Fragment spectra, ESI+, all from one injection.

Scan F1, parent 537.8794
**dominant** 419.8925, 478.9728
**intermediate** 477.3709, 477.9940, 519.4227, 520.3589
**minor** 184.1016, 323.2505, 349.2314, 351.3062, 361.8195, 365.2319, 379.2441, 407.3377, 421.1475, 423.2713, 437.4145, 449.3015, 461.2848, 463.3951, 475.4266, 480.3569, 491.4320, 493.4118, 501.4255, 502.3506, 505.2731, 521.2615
Likely inorganic or metal-containing ion. Confidence 0.80. RT 8.2 min.

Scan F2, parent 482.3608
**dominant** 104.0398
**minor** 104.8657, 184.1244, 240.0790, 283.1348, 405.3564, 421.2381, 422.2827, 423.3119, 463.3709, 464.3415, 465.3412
Ion formula C24H53NO6P+; adduct and structure open. This scan alone may not settle the call. RT 8.3 min.

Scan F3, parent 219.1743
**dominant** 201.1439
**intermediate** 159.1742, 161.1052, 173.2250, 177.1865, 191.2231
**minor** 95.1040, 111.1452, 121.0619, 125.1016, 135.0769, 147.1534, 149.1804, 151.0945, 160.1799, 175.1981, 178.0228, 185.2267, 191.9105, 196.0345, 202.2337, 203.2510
Tentative composition C15H23O+. This scan alone may not settle the call. RT 8.4 min.

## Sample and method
Source: Homo sapiens
Acquired on: LTQ Velos ETD
Study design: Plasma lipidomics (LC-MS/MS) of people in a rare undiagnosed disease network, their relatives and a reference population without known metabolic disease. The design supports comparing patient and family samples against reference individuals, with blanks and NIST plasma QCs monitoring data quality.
Method: LC-MS/MS lipidomics positive mode
Clinical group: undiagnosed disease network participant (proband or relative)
Material: blood plasma
Title: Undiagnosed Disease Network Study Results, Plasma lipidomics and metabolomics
